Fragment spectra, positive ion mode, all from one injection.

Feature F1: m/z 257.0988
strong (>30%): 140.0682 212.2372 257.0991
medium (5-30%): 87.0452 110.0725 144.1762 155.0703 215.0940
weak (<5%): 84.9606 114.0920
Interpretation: Ion formula C10H18NaO6+; adduct and structure open. This ion alone may not settle the call. Observed at 4.3 min.

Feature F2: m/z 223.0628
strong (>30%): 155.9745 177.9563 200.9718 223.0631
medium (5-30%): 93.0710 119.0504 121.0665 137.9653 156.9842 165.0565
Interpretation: Fragments with one fitting formula: 93.0710 C7H9+. Formula: undetermined. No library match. Observed at 4.4 min.

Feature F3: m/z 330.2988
strong (>30%): 330.2998 [precursor]
medium (5-30%): 99.0809 [C6H11O+] 186.2239 [C12H28N+] 284.0953 284.2983 [C18H38NO+ loss of CH2O2] 302.1060
weak (<5%): 76.9571 122.0121 203.1102 276.7063
Interpretation: Ion formula C19H40NO3+; adduct and structure open. This scan alone may not settle the call. Observed at 4.4 min.

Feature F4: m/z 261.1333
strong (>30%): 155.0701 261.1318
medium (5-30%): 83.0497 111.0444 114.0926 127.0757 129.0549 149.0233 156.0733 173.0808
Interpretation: Probably not a sample metabolite as such: magnesium adduct ion, MgC12H19N3O2+. Observed at 4.4 min.

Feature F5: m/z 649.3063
strong (>30%): 155.0703
medium (5-30%): 111.0448 [C6H7O2+] 129.0560 [C6H9O3+] 156.0743 173.0832 [C8H13O4+] 217.1100 [C10H17O5+]
weak (<5%): 83.0501 [C5H7O+] 117.1460 217.0914 334.8471
Interpretation: Best ion formula, uncertain: C30H49O15+. Observed at 4.4 min.
Possible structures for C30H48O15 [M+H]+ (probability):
  O=C1CCCCC(=O)OCCOCCOC(=O)CCCCC(=O)OCCOCCOC(=O)CCCCC(=O)OCCOCCO1 (in silico): 0.22
  something else: 0.78

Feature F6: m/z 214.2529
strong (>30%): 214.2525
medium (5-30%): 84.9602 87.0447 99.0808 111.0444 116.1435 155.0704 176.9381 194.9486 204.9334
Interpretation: Best ion formula, uncertain: C14H32N+. This scan alone may not settle the call. Observed at 4.4 min.

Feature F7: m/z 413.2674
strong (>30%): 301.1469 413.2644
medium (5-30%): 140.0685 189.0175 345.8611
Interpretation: Best ion formula, uncertain: C24H38NaO4+. Observed at 4.5 min.

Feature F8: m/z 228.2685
strong (>30%): 228.2682 [precursor]
medium (5-30%): 116.1434 [C7H18N+] 186.2214 [C12H28N+ loss of C3H6]
weak (<5%): 81.0704 83.0860 [C6H11+] 95.0858 109.1013 144.1747 [C9H22N+ loss of C6H12] 175.1503 187.2247
Interpretation: Ion formula C15H34N+; adduct and structure open. Likely class: Organonitrogen compounds. This scan alone may not settle the call. Observed at 4.5 min.

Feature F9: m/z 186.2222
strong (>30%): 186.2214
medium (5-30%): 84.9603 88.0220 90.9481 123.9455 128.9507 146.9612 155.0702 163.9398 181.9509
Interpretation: Best ion formula, uncertain: C12H28N+. May be an in-source fragment. Observed at 4.5 min.

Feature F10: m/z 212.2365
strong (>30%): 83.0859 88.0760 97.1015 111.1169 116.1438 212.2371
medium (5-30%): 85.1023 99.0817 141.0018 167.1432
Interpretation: Fragments with one fitting formula: 116.1438 C7H18N+, 111.1169 C8H15+, 97.1015 C7H13+, 85.1023 C6H13+, 83.0859 C6H11+. Ranked ion formulas (unconfirmed): C14H30N+, score 0.40. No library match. Observed at 4.5 min.

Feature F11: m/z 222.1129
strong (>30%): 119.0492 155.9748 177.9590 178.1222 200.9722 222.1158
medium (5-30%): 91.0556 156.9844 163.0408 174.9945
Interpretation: Ion formula C12H16NO3+; adduct and structure open. Much of the strong signal is not assigned to this ion. Observed at 4.5 min.

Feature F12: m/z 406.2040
strong (>30%): 155.0702 173.0807 [C8H13O4+] 389.1805 [C18H29O9+ loss of NH3]
medium (5-30%): 111.0448 [C6H7O2+] 156.0751 217.1065 [C10H17O5+] 390.1915
weak (<5%): 130.1599 217.0905
Interpretation: [M+NH4]+ of C18H28O9; a weak lead is 1,4,7,14,17-pentaoxacyclotricosane-8,13,18,23-tetrone, O=C1CCCCC(=O)OCCOC(=O)CCCCC(=O)OCCOCCO1 or something close to it. Likely class: Carboxylic acids and derivatives. Observed at 4.6 min.
Possible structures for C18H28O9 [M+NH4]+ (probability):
  1,4,7,14,17-pentaoxacyclotricosane-8,13,18,23-tetrone, O=C1CCCCC(=O)OCCOC(=O)CCCCC(=O)OCCOCCO1: 0.38
  something else: 0.62

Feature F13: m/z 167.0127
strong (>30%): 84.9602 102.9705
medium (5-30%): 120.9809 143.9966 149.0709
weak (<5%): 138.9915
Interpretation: Reads as inorganic or metal-containing ion. Observed at 4.6 min.

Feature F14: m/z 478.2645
strong (>30%): 155.0700 200.2370 [C13H30N+] 433.2066 [C20H33O10+ loss of C2H7N] 478.2633 [precursor]
medium (5-30%): 111.0451 [C6H7O2+] 173.0821 [C8H13O4+] 201.2430 217.1093 [C10H17O5+] 389.1862 434.2174
Interpretation: Ion formula C22H40NO10+; adduct and structure open. This scan alone may not settle the call. Observed at 4.6 min.

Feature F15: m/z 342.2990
strong (>30%): 278.2841 [C19H36N+ loss of CH2O2 + H2O] 324.2888 [C20H38NO2+ loss of H2O] 342.2998 [precursor]
medium (5-30%): 89.0610 151.0879 166.1609 [C11H20N+] 240.2328 [C15H30NO+] 279.2862 298.1117 325.2977
Interpretation: Ion C20H40NO3+, likely [M+H]+ of C20H39NO3; structure open. This scan alone may not settle the call. Observed at 4.6 min.

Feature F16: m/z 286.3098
strong (>30%): 286.3099 [precursor]
medium (5-30%): 83.0860 [C6H11+] 186.2215 [C12H28N+]
weak (<5%): 128.1450 [C8H18N+] 187.2278 198.2236 [C13H28N+ loss of C5H12O] 242.2149 268.0967 268.3035 [C18H38N+ loss of H2O]
Interpretation: Best ion formula, uncertain: C18H40NO+. This scan alone may not settle the call. Observed at 4.6 min.

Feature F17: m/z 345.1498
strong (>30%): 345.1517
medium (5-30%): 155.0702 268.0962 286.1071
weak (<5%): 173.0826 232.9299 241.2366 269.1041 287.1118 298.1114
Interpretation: Best ion formula, uncertain: C14H26NaO8+. This ion alone may not settle the call. Observed at 4.7 min.

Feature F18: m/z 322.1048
strong (>30%): 322.1045 [precursor]
medium (5-30%): 111.0442 [C6H7O2+] 155.0701 173.0807 217.1068
weak (<5%): 89.0609 129.0548 [C6H9O3+] 199.0962 218.1130 261.1340
Interpretation: Ion C17H17NNaO4+, likely [M+Na]+ of C17H17NO4; structure open. This ion alone may not settle the call. Observed at 4.7 min.

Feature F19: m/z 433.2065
strong (>30%): 155.0701 433.2063 [precursor]
medium (5-30%): 83.0496 [C5H7O+] 111.0442 [C6H7O2+] 156.0734 173.0807 [C8H13O4+] 217.1068 [C10H17O5+] 389.1799 [C18H29O9+ loss of C2H4O]
weak (<5%): 127.0754 [C7H11O2+] 129.0546 [C6H9O3+]
Interpretation: Tentatively 1,4,7,14,17,20-hexaoxacyclohexacosane-8,13,21,26-tetrone, O=C1CCCCC(=O)OCCOCCOC(=O)CCCCC(=O)OCCOCCO1 (C20H32O10, [M+H]+). Likely class: Carboxylic acids and derivatives. Observed at 4.7 min.
Possible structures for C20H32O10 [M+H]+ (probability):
  1,4,7,14,17,20-hexaoxacyclohexacosane-8,13,21,26-tetrone, O=C1CCCCC(=O)OCCOCCOC(=O)CCCCC(=O)OCCOCCO1: 0.67
  something else: 0.33

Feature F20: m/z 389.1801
strong (>30%): 149.0232 [C8H5O3+] 155.0701
medium (5-30%): 83.0496 [C5H7O+] 111.0442 [C6H7O2+] 129.0546 [C6H9O3+] 156.0735 167.0338 [C8H7O4+] 173.0807 [C8H13O4+] 217.1069 [C10H17O5+] 389.1799 [precursor]
Interpretation: Tentatively 1,4,7,14,17-pentaoxacyclotricosane-8,13,18,23-tetrone, O=C1CCCCC(=O)OCCOC(=O)CCCCC(=O)OCCOCCO1 (C18H28O9, [M+H]+). Observed at 4.7 min.
Possible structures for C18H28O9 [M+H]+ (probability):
  1,4,7,14,17-pentaoxacyclotricosane-8,13,18,23-tetrone, O=C1CCCCC(=O)OCCOC(=O)CCCCC(=O)OCCOCCO1: 0.65
  something else: 0.35

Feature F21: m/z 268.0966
strong (>30%): 268.0965 [precursor]
medium (5-30%): 184.1120 [C13H14N+ loss of C3O3] 186.2211 212.1071 [C14H14NO+ loss of C2O2]
weak (<5%): 81.0709 [C6H9+] 95.0864 103.0768 136.0628 213.1127 251.2024
Interpretation: Best ion formula, uncertain: C16H14NO3+. Observed at 4.7 min.
Possible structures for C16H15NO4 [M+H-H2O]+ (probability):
  Coumarin 343, O=C(O)c1cc2cc3c4c(c2oc1=O)CCCN4CCC3: 0.44
  something else: 0.56

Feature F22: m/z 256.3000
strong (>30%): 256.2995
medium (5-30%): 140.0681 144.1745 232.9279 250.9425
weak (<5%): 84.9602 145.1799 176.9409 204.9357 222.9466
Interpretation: Ion formula C17H38N+; adduct and structure open. This scan alone may not settle the call. Observed at 4.8 min.

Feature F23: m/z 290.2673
strong (>30%): 242.2472 [C15H32NO+ loss of CH4O2] 290.2687 [precursor]
medium (5-30%): 114.0927 [C6H12NO+] 122.0824 [C4H12NO3+] 158.1172 [C8H16NO2+] 243.2556
weak (<5%): 86.9770 88.0768 [C4H10NO+] 118.0873 [C5H12NO2+] 272.2620 [C16H34NO2+ loss of H2O]
Interpretation: Ion C16H36NO3+, likely [M+H]+ of C16H35NO3; structure open. This scan alone may not settle the call. Observed at 4.8 min.
Possible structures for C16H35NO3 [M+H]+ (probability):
  N,N-bis(2-hydroxyethyl)dodecan-1-amine oxide, CCCCCCCCCCCC[N+]([O-])(CCO)CCO: 0.42
  something else: 0.58

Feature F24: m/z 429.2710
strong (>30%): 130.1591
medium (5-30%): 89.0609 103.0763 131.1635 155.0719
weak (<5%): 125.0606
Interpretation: Ion formula C19H41O10+; adduct and structure open. This scan alone may not settle the call. Much of the strong signal is not assigned to this ion. Observed at 4.8 min.

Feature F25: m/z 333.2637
strong (>30%): 81.0704 [C6H9+] 95.0859 [C7H11+] 109.1015 [C8H13+] 113.0963 [C7H13O+] 135.1168 [C10H15+] 279.2313 [C18H31O2+ loss of 3 H2O]
medium (5-30%): 121.1013 [C9H13+] 123.1170 [C9H15+] 127.1117 [C8H15O+] 280.2345
Interpretation: Ion C18H37O5+, likely [M+H]+ of C18H36O5; structure open. Likely class: Fatty Acyls. Observed at 4.8 min.
Possible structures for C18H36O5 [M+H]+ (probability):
  9,11,12-trihydroxyoctadecanoic acid, CCCCCCC(O)C(O)CC(O)CCCCCCCC(=O)O: 0.09
  10,11,12-trihydroxyoctadecanoic acid, CCCCCCC(O)C(O)C(O)CCCCCCCCC(=O)O: 0.06
  9,10,12-trihydroxyoctadecanoic acid, CCCCCCC(O)CC(O)C(O)CCCCCCCC(=O)O: 0.05
  something else: 0.80

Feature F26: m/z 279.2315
strong (>30%): 81.0704 [C6H9+] 95.0860 [C7H11+] 107.0705 149.0233 219.0762 237.0867
medium (5-30%): 85.1015 [C6H13+] 109.1014 [C8H13+] 113.0962 [C7H13O+] 193.0972
Interpretation: Ion formula C18H31O2+; adduct and structure open. This scan alone may not settle the call. Observed at 4.8 min.

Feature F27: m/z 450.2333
strong (>30%): 155.0702 433.2066 [C20H33O10+ loss of NH3]
medium (5-30%): 111.0444 [C6H7O2+] 156.0735 173.0809 [C8H13O4+] 217.1067 [C10H17O5+] 389.1802 [C18H29O9+ loss of C2H7NO] 434.2101
weak (<5%): 83.0497 [C5H7O+]
Interpretation: [M+NH4]+ of C20H32O10, probably 1,4,7,14,17,20-hexaoxacyclohexacosane-8,13,21,26-tetrone, O=C1CCCCC(=O)OCCOCCOC(=O)CCCCC(=O)OCCOCCO1. Likely class: Carboxylic acids and derivatives. Observed at 4.9 min.
Possible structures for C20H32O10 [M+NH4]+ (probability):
  1,4,7,14,17,20-hexaoxacyclohexacosane-8,13,21,26-tetrone, O=C1CCCCC(=O)OCCOCCOC(=O)CCCCC(=O)OCCOCCO1: 0.74
  something else: 0.26

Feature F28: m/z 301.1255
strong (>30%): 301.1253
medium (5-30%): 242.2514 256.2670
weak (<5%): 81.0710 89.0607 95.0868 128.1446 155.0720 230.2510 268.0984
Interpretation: Fragments with one fitting formula: 128.1446 C8H18N+, 95.0868 C7H11+, 89.0607 C4H9O2+, 81.0710 C6H9+. Often a marker: 89.0607 (polyethylene glycol unit); isomers are possible. Formula: undetermined. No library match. Observed at 5.0 min.

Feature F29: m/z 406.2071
strong (>30%): 155.0701 173.0810 [C8H13O4+] 389.1802 [C18H29O9+ loss of NH3]
medium (5-30%): 156.0755 217.1077 [C10H17O5+] 261.1362 [C12H21O6+] 390.1835
weak (<5%): 111.0451 [C6H7O2+]
Interpretation: [M+NH4]+ of C18H28O9; a weak lead is 1,4,7,14,17-pentaoxacyclotricosane-8,13,18,23-tetrone, O=C1CCCCC(=O)OCCOC(=O)CCCCC(=O)OCCOCCO1 or something close to it. Likely class: Carboxylic acids and derivatives. Observed at 5.1 min.
Possible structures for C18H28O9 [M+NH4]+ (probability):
  1,4,7,14,17-pentaoxacyclotricosane-8,13,18,23-tetrone, O=C1CCCCC(=O)OCCOC(=O)CCCCC(=O)OCCOCCO1: 0.38
  something else: 0.62

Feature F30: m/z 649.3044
strong (>30%): 155.0701 336.1200
medium (5-30%): 83.0503 [C5H7O+] 111.0446 [C6H7O2+] 156.0757 173.0831 [C8H13O4+] 217.1102 [C10H17O5+] 337.1286 [C17H21O7+]
weak (<5%): 538.9865
Interpretation: Best ion formula, uncertain: C30H49O15+. This ion alone may not settle the call. Observed at 5.1 min.

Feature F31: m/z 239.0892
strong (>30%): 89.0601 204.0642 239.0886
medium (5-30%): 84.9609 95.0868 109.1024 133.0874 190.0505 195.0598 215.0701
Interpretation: Fragments with one fitting formula: 109.1024 C8H13+, 95.0868 C7H11+, 89.0601 C4H9O2+. Often a marker: 89.0601 (polyethylene glycol unit); isomers are possible. Formula: undetermined. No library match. Observed at 5.1 min.

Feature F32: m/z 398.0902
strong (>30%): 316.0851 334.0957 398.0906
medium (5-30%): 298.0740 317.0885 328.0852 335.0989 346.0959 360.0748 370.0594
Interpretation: Neutral losses: C2H4 to 370.0594. Ranked ion formulas (unconfirmed): C18H16ClF3N3O2+, score 0.20; C17H16F3N3O3P+, score 0.09. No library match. Observed at 5.1 min.

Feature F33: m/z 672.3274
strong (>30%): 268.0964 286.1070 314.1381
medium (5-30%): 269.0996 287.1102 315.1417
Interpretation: Best ion formula, uncertain: C30H51NNaO14+. This ion alone may not settle the call. Observed at 5.2 min.

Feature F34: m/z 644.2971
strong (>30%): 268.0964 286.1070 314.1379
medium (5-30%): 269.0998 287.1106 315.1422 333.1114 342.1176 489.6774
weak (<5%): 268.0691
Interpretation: [2M+NH4]+ of C18H19NO4, probably Coumarin 314, CCOC(=O)c1cc2cc3c4c(c2oc1=O)CCCN4CCC3. This ion alone may not settle the call. Observed at 5.2 min.

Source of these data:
Acquired on: Q Exactive
Study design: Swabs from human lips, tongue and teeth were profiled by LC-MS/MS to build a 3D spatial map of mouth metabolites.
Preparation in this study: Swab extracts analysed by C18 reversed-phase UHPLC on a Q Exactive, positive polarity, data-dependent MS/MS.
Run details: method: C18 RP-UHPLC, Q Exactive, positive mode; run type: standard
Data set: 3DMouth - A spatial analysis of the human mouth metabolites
Tags: Human, Swab, Mouth, Teeth
MassIVE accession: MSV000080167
